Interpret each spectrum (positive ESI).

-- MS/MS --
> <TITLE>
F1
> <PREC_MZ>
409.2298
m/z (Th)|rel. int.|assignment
70.065|100|C4H8N+
76.096|31|
110.071|67|C5H8N3+
157.108|27|C6H13N4O+
162.102|28|C9H12N3+
175.118|27|C6H15N4O2+
228.034|25|
-> Best ion formula, uncertain: C17H29N8O4+. Observed at 15.7 min. Energy setting: 50.
Possible structures for C17H28N8O4 [M+H]+ (probability): 22% NC(N)=NCCCC(NC(=O)C1CCCN1C(=O)C(N)Cc1cnc[nH]1)C(=O)O; 78% not listed

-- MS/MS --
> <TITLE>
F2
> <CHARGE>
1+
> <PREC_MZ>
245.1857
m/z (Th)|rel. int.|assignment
68.083|4|
69.070|6|C5H9+
70.065|25|C4H8N+
84.081|14|C5H10N+
86.096|100|C5H12N+
93.920|4|
120.080|5|C8H10N+
202.996|5|
-> [M+H]+ of C12H24N2O3; a weak lead is H-Leu-Ile-OH, CCC(C)C(NC(=O)C(N)CC(C)C)C(=O)O or something close to it. Likely class: Carboxylic acids and derivatives. Observed at 15.7 min. Energy setting: 50.

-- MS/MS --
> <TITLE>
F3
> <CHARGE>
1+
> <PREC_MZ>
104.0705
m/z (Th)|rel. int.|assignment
56.049|100|C3H6N+ loss of CH4O2
57.033|5|C3H5O+ loss of CH5NO
58.065|7|C3H8N+ loss of CH2O2
61.011|55|
74.060|5|C3H8NO+ loss of CH2O
87.044|4|C4H7O2+ loss of NH3
104.070|9|C4H10NO2+ precursor
-> Ion C4H10NO2+, likely [M+H]+ of C4H9NO2; structure open. Observed at 15.8 min. Energy setting: 50.
Possible structures for C4H9NO2 [M+H]+ (probability): 11% (3-aminooxetan-3-yl)methanol, NC1(CO)COC1; 89% not listed

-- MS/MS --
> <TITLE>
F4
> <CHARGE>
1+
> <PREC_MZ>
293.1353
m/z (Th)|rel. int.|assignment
83.060|8|C4H7N2+
110.071|100|C5H8N3+
156.077|25|C6H10N3O2+
203.791|8|
-> [M+H]+ of C12H16N6O3; probably His-his, NC(Cc1c[nH]cn1)C(=O)NC(Cc1c[nH]cn1)C(=O)O or a near isomer. Likely class: Carboxylic acids and derivatives. Observed at 15.7 min. Energy setting: 50.
Possible structures for C12H16N6O3 [M+H]+ (probability): 77% His-his, NC(Cc1c[nH]cn1)C(=O)NC(Cc1c[nH]cn1)C(=O)O; 23% not listed

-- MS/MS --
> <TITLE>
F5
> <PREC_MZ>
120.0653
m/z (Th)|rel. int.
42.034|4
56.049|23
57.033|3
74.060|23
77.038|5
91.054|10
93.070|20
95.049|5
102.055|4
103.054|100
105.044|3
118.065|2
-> Composition C4H10NO3+; not identified further. Observed at 15.7 min. Energy setting: 50.

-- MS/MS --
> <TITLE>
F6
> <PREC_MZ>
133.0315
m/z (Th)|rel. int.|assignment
41.039|7|C3H5+ loss of C2H4O2S
44.979|34|CHS+ loss of C4H8O2
47.001|7|
57.033|12|C3H5O+ loss of C2H4OS
58.995|12|C2H3S+ loss of C3H6O2
61.011|97|C2H5S+ loss of C3H4O2
74.990|7|C2H3OS+ loss of C3H6O
85.011|12|C4H5S+ loss of CH4O2
85.028|14|C4H5O2+ loss of CH4S
86.097|9|
87.026|100|C4H7S+ loss of CH2O2
87.100|24|
133.032|36|C5H9O2S+ precursor
-> Ion C5H9O2S+, likely [M+H]+ of C5H8O2S; structure open. Observed at 15.7 min. Energy setting: 50.
Possible structures for C5H8O2S [M+H]+ (probability): 19% 3-methylsulfanyloxolan-2-one, CSC1CCOC1=O; 81% not listed

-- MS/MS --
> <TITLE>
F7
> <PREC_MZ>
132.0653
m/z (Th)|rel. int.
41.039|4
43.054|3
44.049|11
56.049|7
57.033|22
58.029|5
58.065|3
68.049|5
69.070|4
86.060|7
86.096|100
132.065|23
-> Composition C5H10NO3+; not identified further. Much of the strong signal is not assigned to this ion. The spectrum may be mixed. Observed at 15.7 min. Energy setting: 50.

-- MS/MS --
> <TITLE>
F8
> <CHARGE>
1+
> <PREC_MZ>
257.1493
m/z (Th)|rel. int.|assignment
70.065|15|C4H8N+
84.081|77|C5H10N+
98.060|19|C5H8NO+
98.096|100|C6H12N+
129.102|16|C6H13N2O+
139.086|12|C7H11N2O+
223.144|8|
-> Ion C12H21N2O4+, likely [M+H]+ of C12H20N2O4; structure open. The spectrum may be mixed. Observed at 15.7 min. Energy setting: 50.
Possible structures for C12H20N2O4 [M+H]+ (probability): 10% CCC(C)C(NC(=O)CN1CCCC1=O)C(=O)O; 6% CC(C)CC(NC(=O)C1CCCN1C=O)C(=O)O (in silico); 5% CCC(C)C(NC(=O)C1CCCN1C=O)C(=O)O (in silico); 3% CC(C)CC(NC(=O)CN1CCCC1=O)C(=O)O; 76% not listed

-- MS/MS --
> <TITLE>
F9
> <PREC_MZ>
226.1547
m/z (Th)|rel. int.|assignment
70.065|84|C4H8N+
84.081|24|C5H10N+
125.071|93|C6H9N2O+
209.128|100|C11H17N2O2+ loss of NH3
-> Ion C11H20N3O2+, likely [M+H]+ of C11H19N3O2; structure open. Likely class: Carboxylic acids and derivatives. Observed at 15.7 min. Energy setting: 50.
Possible structures for C11H19N3O2 [M+H]+ (probability): 30% NCCCCC1NC(=O)C2CCCN2C1=O; 70% not listed

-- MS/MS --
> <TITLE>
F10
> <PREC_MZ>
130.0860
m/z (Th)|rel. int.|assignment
56.049|4|
84.044|10|C4H6NO+ loss of C2H6O
84.081|100|C5H10N+ loss of CH2O2
130.086|20|C6H12NO2+ precursor
-> [M+H]+ of C6H11NO2; best candidate, uncertain: Pipecolic acid, O=C(O)C1CCCCN1. Likely class: Carboxylic acids and derivatives. Observed at 15.7 min. Energy setting: 50.
Possible structures for C6H11NO2 [M+H]+ (probability): 69% Pipecolic acid, O=C(O)C1CCCCN1; 31% not listed

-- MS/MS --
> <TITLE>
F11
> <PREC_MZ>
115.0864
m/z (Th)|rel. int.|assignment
49.962|3|
64.040|3|
70.065|100|C4H8N+ loss of CH3NO
115.087|7|C5H11N2O+ precursor
-> Ion C5H11N2O+, likely [M+H]+ of C5H10N2O; structure open. Likely class: Carboxylic acids and derivatives. Observed at 15.7 min. Energy setting: 50.
Possible structures for C5H10N2O [M+H]+ (probability): 32% prolinamide, NC(=O)C1CCCN1; 68% not listed

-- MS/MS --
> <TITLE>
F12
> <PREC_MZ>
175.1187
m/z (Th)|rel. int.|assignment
60.056|34|
70.065|100|C4H8N+
84.081|49|C5H10N+ loss of CH5N3O2
112.076|29|
-> [M+H]+ of C6H14N4O2, probably Arginine, NC(N)=NCCCC(N)C(=O)O. Likely class: Carboxylic acids and derivatives. The spectrum may be mixed. Observed at 15.7 min. Energy setting: 50.
Possible structures for C6H14N4O2 [M+H]+ (probability): 75% Arginine, NC(N)=NCCCC(N)C(=O)O; 25% not listed

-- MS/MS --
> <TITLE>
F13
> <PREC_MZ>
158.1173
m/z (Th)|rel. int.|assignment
56.049|39|C3H6N+
84.044|26|C4H6NO+ loss of C4H10O
112.076|17|C6H10NO+ loss of C2H6O
112.112|100|C7H14N+ loss of CH2O2
158.118|65|C8H16NO2+ precursor
-> Ion C8H16NO2+, likely [M+H]+ of C8H15NO2; structure open. Likely class: Carboxylic acids and derivatives. Observed at 15.7 min. Energy setting: 50.

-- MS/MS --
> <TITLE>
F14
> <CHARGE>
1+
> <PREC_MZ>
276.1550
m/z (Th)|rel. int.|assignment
51.030|5|
53.978|5|
70.065|7|C4H8N+
84.081|100|C5H10N+
85.084|6|
129.102|6|C6H13N2O+
231.019|5|
-> [M+H]+ of C11H21N3O5; a weak lead is lysylglutamic acid, NCCCCC(N)C(=O)NC(CCC(=O)O)C(=O)O or something close to it. Likely class: Carboxylic acids and derivatives. Observed at 15.7 min. Energy setting: 50.
Possible structures for C11H21N3O5 [M+H]+ (probability): 52% lysylglutamic acid, NCCCCC(N)C(=O)NC(CCC(=O)O)C(=O)O; 3% gamma-Glutamyllysine, NCCCCC(NC(=O)CCC(N)C(=O)O)C(=O)O; 45% not listed

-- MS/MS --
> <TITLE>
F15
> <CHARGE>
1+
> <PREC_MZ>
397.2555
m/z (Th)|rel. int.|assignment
84.081|75|C5H10N+
94.906|12|
110.071|100|C5H8N3+
129.102|21|C6H13N2O+
156.077|81|C6H10N3O2+
-> [M+H]+ of C18H32N6O4; a weak lead is CC(C)CC(NC(=O)C(N)CCCCN)C(=O)NC(Cc1cnc[nH]1)C(=O)O or something close to it. Likely class: Polypeptides. Observed at 15.7 min. Energy setting: 50.
Possible structures for C18H32N6O4 [M+H]+ (probability): 8% CC(C)CC(NC(=O)C(N)CCCCN)C(=O)NC(Cc1cnc[nH]1)C(=O)O; 8% CCC(C)C(NC(=O)C(N)CCCCN)C(=O)NC(Cc1cnc[nH]1)C(=O)O; 84% not listed

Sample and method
Source: Escherichia coli
Acquired on: Thermo Orbitrap Exploris 240
Sample: dose: 4x MIC; time: 0 h; material: culture supernatant; strain: clinical isolate
Study: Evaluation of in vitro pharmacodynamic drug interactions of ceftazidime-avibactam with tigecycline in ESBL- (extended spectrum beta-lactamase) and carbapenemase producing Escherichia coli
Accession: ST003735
